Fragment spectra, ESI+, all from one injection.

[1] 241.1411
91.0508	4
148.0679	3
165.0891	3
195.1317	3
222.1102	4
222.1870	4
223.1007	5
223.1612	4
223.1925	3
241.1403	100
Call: Ion formula probably C11H22NaO4+. A better scan would help confirm this. Eluted at 2.1 min.

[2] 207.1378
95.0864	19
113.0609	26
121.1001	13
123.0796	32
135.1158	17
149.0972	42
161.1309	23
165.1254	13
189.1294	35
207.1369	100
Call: Composition C13H19O2+; not identified further. A better scan would help confirm this. Eluted at 2.1 min.

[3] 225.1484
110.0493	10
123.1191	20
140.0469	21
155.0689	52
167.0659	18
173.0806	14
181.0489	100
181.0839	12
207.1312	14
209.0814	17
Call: Ion formula probably C13H21O3+. Some main peaks are unassigned, so the spectrum may be mixed. Eluted at 2.2 min.

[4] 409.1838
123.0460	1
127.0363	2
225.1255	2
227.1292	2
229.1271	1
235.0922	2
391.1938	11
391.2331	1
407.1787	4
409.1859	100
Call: No formula scored well. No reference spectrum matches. Eluted at 2.2 min.

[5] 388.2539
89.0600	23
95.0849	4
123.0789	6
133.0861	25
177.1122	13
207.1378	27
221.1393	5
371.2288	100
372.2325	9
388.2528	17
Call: [M+NH4]+ of C16H34O9, probably Octaethylene glycol, OCCOCCOCCOCCOCCOCCOCCOCCO. (p = 0.83). Eluted at 2.2 min.
Structure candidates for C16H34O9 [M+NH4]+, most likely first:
  Octaethylene glycol, OCCOCCOCCOCCOCCOCCOCCOCCO, p=0.83
  something else, p=0.17
Peak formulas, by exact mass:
  89.0600 = C4H9O2+
  95.0849 = C7H11+
  133.0861 = C6H13O3+
  177.1122 = C8H17O4+
  207.1378 = C13H19O2+
  371.2288 = C16H35O9+ (NH3 lost)
  388.2528 = C16H38NO9+ precursor

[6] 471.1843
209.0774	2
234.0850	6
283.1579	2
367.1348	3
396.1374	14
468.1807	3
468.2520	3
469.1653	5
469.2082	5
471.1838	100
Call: Ion formula probably C20H32NaO11+. Another ion of the same compound would help confirm this. Eluted at 2.3 min.

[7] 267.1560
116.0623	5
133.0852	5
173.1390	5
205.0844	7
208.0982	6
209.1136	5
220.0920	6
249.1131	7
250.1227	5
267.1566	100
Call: Ion formula probably C13H24NaO4+. A better scan would help confirm this. Eluted at 2.3 min.

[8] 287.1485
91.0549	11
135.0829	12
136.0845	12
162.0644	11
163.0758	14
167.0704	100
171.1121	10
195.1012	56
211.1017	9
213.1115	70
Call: Ion formula probably C14H23O6+. (p = 0.80). Eluted at 2.3 min.
Peak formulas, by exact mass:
  91.0549 = C7H7+
  167.0704 = C9H11O3+
  195.1012 = C11H15O3+ (C3H8O3 lost)
  213.1115 = C11H17O4+ (C3H6O2 lost)

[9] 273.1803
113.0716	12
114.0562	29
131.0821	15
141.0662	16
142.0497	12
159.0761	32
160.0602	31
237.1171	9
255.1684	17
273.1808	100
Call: Ion formula probably C13H25N2O4+. Eluted at 2.3 min.

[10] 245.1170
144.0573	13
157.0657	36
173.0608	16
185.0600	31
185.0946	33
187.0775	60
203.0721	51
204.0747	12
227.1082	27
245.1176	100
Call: Composition C15H17O3+; not identified further. A better scan would help confirm this. Eluted at 2.4 min.

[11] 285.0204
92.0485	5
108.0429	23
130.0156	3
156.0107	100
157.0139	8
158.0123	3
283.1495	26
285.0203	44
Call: Tentatively Sulfachloropyridazine, Nc1ccc(S(=O)(=O)Nc2ccc(Cl)nn2)cc1 (C10H9ClN4O2S, [M+H]+). A better scan would help confirm this. (p = 0.52). Eluted at 2.4 min.
Structure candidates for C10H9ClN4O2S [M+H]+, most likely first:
  Sulfachloropyridazine, Nc1ccc(S(=O)(=O)Nc2ccc(Cl)nn2)cc1, p=0.52
  Sulfaclozine, Nc1ccc(S(=O)(=O)Nc2cncc(Cl)n2)cc1, p=0.34
  sulfachlorpyrazine, Nc1ccc(S(=O)(=O)Nc2cnc(Cl)cn2)cc1, p=0.03
  something else, p=0.11
Peak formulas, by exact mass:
  92.0485 = C6H6N+
  108.0429 = C4H4N4+•
  156.0107 = C6H6NO2S+
  285.0203 = C10H10ClN4O2S+ precursor

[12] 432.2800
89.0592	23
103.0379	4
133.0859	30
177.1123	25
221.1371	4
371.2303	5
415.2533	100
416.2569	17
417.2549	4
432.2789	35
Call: [M+NH4]+ of C18H38O10, probably Nonaethylene glycol, OCCOCCOCCOCCOCCOCCOCCOCCOCCO. Likely class: Organooxygen compounds. (p = 0.85). Eluted at 2.4 min.
Structure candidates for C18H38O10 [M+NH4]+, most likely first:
  Nonaethylene glycol, OCCOCCOCCOCCOCCOCCOCCOCCOCCO, p=0.85
  something else, p=0.15
Peak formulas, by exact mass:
  89.0592 = C4H9O2+
  133.0859 = C6H13O3+
  177.1123 = C8H17O4+
  221.1371 = C10H21O5+
  415.2533 = C18H39O10+ (NH3 lost)
  432.2789 = C18H42NO10+ precursor

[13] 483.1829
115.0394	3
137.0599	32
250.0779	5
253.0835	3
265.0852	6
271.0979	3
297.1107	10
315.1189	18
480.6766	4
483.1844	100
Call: Tentatively CC(CCc1ccc(O)cc1)OC1OC(COC2OCC(O)(CO)C2O)C(O)C(O)C1O or a related isomer (C21H32O11, [M+Na]+). Another ion of the same compound would help confirm this. (p = 0.54). Eluted at 2.4 min.
Peak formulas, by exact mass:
  115.0394 = C5H7O3+
  137.0599 = C8H9O2+
  265.0852 = C17H13O3+
  297.1107 = C18H17O4+
  315.1189 = C16H20NaO5+
  483.1844 = C21H32NaO11+ precursor

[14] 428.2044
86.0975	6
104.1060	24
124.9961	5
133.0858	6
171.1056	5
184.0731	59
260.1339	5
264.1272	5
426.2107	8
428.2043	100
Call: A weak lead: LPC 9:1;O2, C17H34NO9P, [M+H]+. (p = 0.58). Eluted at 2.5 min.
Peak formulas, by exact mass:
  104.1060 = C5H14NO+
  133.0858 = C6H13O3+
  184.0731 = C5H15NO4P+
  428.2043 = C17H35NO9P+ precursor

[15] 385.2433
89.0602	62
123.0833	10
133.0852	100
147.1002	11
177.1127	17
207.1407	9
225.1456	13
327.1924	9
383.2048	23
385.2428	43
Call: Likely formula C17H36O9 ([M+H]+, ion C17H37O9+). (p = 0.75). Eluted at 2.5 min.
Structure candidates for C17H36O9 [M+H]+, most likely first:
  COCCOCCOCCOCCOCCOCCOCCOCCO, p=0.30
  CC(O)COCCOCCOCCOCCOCCOCCOCCO, p=0.06
  OCCOCCCOCCOCCOCCOCCOCCOCCO (in silico), p=0.05
  something else, p=0.59
Peak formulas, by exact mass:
  89.0602 = C4H9O2+
  133.0852 = C6H13O3+
  177.1127 = C8H17O4+
  385.2428 = C17H37O9+ precursor

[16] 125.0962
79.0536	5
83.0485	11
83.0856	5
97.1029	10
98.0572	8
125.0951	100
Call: Composition C8H13O+; not identified further. (p = 1.00). Eluted at 2.5 min.
Structure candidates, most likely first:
  ethyl 3-hexenoate, CCC=CCC(=O)OCC as [M+H-H2O]+, p=0.30
  6-methylhepta-1,5-dien-4-one, C=CCC(=O)C=C(C)C as [M+H]+, p=0.06
  6-methylhepta-4,6-dien-2-one, C=C(C)C=CCC(C)=O as [M+H]+, p=0.05
  something else, p=0.59
Peak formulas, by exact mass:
  79.0536 = C6H7+ (C2H6O lost)
  83.0485 = C5H7O+ (C3H6 lost)
  83.0856 = C6H11+ (C2H2O lost)
  125.0951 = C8H13O+ precursor

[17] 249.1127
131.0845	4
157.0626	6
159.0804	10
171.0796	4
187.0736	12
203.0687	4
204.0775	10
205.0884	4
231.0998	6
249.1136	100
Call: No formula scored well. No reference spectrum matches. Eluted at 2.5 min.

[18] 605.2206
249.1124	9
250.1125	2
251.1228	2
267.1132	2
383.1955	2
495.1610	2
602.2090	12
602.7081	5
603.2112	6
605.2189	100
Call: Composition C28H38NaO13+; not identified further. A better scan would help confirm this. Eluted at 2.6 min.

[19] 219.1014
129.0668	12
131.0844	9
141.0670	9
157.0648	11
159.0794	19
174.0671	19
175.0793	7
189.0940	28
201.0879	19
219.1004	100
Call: Composition C13H15O3+; not identified further. A better scan would help confirm this. Eluted at 2.6 min.

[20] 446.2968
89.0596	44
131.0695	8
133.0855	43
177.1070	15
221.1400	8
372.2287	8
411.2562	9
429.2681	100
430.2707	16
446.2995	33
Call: Ion formula probably C19H44NO10+. Another ion of the same compound would help confirm this. (p = 0.87). Eluted at 2.6 min.
Peak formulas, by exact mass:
  89.0596 = C4H9O2+
  131.0695 = C6H11O3+
  133.0855 = C6H13O3+
  429.2681 = C19H41O10+ (NH3 lost)
  446.2995 = C19H44NO10+ precursor

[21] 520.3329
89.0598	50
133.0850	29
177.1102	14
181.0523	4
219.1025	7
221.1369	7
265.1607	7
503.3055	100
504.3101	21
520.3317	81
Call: [M+NH4]+ of C22H46O12, probably undecaethylene glycol, OCCOCCOCCOCCOCCOCCOCCOCCOCCOCCOCCO. (p = 0.84). Eluted at 2.6 min.
Structure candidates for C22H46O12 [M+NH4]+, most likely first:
  undecaethylene glycol, OCCOCCOCCOCCOCCOCCOCCOCCOCCOCCOCCO, p=0.84
  something else, p=0.16
Peak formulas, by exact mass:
  89.0598 = C4H9O2+
  133.0850 = C6H13O3+
  219.1025 = C13H15O3+
  503.3055 = C22H47O12+ (NH3 lost)
  520.3317 = C22H50NO12+ precursor

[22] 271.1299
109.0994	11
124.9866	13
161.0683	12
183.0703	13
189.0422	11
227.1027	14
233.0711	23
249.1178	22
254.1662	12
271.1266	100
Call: No formula scored well. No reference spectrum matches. Eluted at 2.6 min.

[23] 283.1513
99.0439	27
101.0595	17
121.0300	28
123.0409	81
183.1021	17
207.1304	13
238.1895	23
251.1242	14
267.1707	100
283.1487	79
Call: Neutral losses: CH4O to 251.1242. Low-mass fragments fit 99.0439 C5H7O2+. No formula scored well. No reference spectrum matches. Eluted at 2.7 min.

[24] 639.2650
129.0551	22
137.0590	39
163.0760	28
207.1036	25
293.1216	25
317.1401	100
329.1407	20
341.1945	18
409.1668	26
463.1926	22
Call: Ion formula probably C31H43O14+. A better scan would help confirm this. Eluted at 2.7 min.

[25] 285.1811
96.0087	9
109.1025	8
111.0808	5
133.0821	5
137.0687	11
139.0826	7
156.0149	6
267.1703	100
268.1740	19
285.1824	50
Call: Ion formula probably C14H25N2O4+. (p = 0.59). Eluted at 2.7 min.
Peak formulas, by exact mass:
  96.0087 = C4H2NO2+
  111.0808 = C7H11O+
  267.1703 = C14H23N2O3+ (H2O lost)
  285.1824 = C14H25N2O4+ precursor

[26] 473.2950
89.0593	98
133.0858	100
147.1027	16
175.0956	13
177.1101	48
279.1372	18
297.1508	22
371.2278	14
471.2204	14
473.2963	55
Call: Likely formula C21H44O11 ([M+H]+, ion C21H45O11+). (p = 0.84). Eluted at 2.7 min.
Structure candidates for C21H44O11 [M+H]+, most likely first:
  COCCOCCOCCOCCOCCOCCOCCOCCOCCOCCO, p=0.30
  OCCCOCCOCCOCCOCCOCCOCCOCCOCCOCCO (in silico), p=0.07
  CC(O)COCCOCCOCCOCCOCCOCCOCCOCCOCCO, p=0.03
  something else, p=0.60
Peak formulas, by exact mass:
  89.0593 = C4H9O2+
  133.0858 = C6H13O3+
  175.0956 = C8H15O4+
  371.2278 = C16H35O9+
  473.2963 = C21H45O11+ precursor

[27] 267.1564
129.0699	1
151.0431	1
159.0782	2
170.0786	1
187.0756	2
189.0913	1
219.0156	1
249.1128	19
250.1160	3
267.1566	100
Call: Ion formula probably C13H24NaO4+. A better scan would help confirm this. Eluted at 2.7 min.

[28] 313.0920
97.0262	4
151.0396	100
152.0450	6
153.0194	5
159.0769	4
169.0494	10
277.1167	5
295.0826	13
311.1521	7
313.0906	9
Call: Likely formula C14H16O8 ([M+H]+, ion C14H17O8+). (p = 0.81). Eluted at 2.7 min.
Peak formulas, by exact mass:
  151.0396 = C8H7O3+
  169.0494 = C8H9O4+
  313.0906 = C14H17O8+ precursor

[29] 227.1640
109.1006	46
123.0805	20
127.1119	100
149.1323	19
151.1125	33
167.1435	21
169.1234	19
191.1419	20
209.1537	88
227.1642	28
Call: Likely formula C13H22O3 ([M+H]+, ion C13H23O3+). (p = 0.88). Eluted at 2.8 min.
Structure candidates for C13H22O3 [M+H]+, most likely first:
  6,6-dimethyl-2,5,10-undecanetrione, CC(=O)CCCC(C)(C)C(=O)CCC(C)=O, p=0.19
  something else, p=0.81
Peak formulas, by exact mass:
  109.1006 = C8H13+
  123.0805 = C8H11O+
  127.1119 = C8H15O+
  149.1323 = C11H17+ (C2H6O3 lost)
  151.1125 = C10H15O+ (C3H8O2 lost)
  167.1435 = C11H19O+ (C2H4O2 lost)
  191.1419 = C13H19O+ (2 H2O lost)
  209.1537 = C13H21O2+ (H2O lost)
  227.1642 = C13H23O3+ precursor

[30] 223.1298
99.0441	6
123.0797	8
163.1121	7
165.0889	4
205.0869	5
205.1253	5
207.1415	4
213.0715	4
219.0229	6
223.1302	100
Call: Ion formula probably C11H20NaO3+. A better scan would help confirm this. Eluted at 2.8 min.

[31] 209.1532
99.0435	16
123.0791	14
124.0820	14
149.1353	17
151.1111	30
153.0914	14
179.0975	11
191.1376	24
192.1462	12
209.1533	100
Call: Composition C13H21O2+; not identified further. Eluted at 2.8 min.

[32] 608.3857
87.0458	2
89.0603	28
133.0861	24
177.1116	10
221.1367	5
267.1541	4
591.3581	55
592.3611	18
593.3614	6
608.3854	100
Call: [M+NH4]+ of C26H54O14, probably HO-PEG13-OH, OCCOCCOCCOCCOCCOCCOCCOCCOCCOCCOCCOCCOCCO. A better scan would help confirm this. (p = 0.88). Eluted at 2.8 min.
Structure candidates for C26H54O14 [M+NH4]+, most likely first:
  HO-PEG13-OH, OCCOCCOCCOCCOCCOCCOCCOCCOCCOCCOCCOCCOCCO, p=0.88
  something else, p=0.12
Peak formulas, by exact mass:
  89.0603 = C4H9O2+
  133.0861 = C6H13O3+
  177.1116 = C8H17O4+
  591.3581 = C26H55O14+ (NH3 lost)
  608.3854 = C26H58NO14+ precursor

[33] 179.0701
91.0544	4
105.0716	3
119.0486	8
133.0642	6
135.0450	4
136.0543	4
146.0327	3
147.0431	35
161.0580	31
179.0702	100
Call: Tentatively Coniferyl aldehyde, COc1cc(C=CC=O)ccc1O (C10H10O3, [M+H]+). A better scan would help confirm this. (p = 0.67). Eluted at 2.8 min.
Structure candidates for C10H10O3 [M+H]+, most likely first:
  Coniferyl aldehyde, COc1cc(C=CC=O)ccc1O, p=0.67
  3-(3-hydroxy-4-methoxyphenyl)prop-2-enal, COc1ccc(C=CC=O)cc1O, p=0.04
  something else, p=0.29
Peak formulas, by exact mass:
  91.0544 = C7H7+ (C3H4O3 lost)
  119.0486 = C8H7O+ (C2H4O2 lost)
  133.0642 = C9H9O+ (CH2O2 lost)
  147.0431 = C9H7O2+ (CH4O lost)
  179.0702 = C10H11O3+ precursor

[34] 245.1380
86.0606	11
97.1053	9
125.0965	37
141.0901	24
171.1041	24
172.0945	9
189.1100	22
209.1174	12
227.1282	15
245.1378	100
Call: Ion formula probably C12H21O5+. Eluted at 2.8 min.
